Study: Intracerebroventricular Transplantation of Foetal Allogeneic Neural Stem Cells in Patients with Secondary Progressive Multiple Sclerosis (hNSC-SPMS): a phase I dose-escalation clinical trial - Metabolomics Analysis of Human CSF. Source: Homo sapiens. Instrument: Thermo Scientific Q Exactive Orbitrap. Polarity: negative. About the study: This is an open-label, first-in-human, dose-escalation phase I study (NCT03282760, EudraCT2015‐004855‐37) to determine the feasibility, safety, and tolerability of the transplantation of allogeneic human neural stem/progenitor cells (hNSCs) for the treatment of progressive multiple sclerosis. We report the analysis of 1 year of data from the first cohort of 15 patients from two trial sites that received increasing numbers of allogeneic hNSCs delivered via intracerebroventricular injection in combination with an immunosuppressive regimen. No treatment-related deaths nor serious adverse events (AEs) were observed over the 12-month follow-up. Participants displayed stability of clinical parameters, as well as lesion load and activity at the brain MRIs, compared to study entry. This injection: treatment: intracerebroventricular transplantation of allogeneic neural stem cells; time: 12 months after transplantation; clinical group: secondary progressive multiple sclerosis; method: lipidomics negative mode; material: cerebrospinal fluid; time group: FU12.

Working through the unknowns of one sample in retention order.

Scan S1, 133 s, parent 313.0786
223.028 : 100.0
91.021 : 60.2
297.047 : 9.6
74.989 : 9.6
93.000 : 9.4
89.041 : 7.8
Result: Candidate ion formulas, none certain: C14H18ClN2O2S- (score 0.30, explains 72%). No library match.

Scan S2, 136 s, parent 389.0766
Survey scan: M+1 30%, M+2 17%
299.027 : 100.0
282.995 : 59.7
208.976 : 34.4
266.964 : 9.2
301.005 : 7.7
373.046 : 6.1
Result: Candidate ion formulas, none certain: C13H17N4O8S- (score 0.09, explains 86%). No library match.

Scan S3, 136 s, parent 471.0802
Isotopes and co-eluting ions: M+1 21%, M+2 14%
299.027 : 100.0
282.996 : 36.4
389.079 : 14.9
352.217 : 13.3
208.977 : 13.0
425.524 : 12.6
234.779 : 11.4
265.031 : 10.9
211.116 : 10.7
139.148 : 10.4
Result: Candidate ion formulas, none certain: C16H23O14S- (score 0.25, explains 61%). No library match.

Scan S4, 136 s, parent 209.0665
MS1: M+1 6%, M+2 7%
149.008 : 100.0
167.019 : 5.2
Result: Candidate ion formulas, none certain: C6H8F3N4O- (score 0.73, explains 72%). Top candidate: [M-H]- of C6H9F3N4O. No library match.

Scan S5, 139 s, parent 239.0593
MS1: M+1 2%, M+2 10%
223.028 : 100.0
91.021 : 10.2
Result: Candidate ion formulas, none certain: C11H12ClN2O2- (score 0.42, explains 92%). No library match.

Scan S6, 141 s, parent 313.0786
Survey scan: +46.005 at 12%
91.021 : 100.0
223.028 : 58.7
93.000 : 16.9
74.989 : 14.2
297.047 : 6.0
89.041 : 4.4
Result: Candidate ion formulas, none certain: C14H18ClN2O2S- (score 0.24, explains 71%). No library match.

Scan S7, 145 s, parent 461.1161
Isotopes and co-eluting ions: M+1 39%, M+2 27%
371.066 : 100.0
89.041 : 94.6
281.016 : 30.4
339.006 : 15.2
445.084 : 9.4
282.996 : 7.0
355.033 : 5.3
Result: Candidate ion formulas, none certain: C23H20F3N2O3S- (score 0.49, explains 84%). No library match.

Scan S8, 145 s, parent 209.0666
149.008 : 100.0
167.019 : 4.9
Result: Candidate ion formulas, none certain: C6H8F3N4O- (score 0.88, explains 73%). Top candidate: [M-H]- of C6H9F3N4O. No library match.
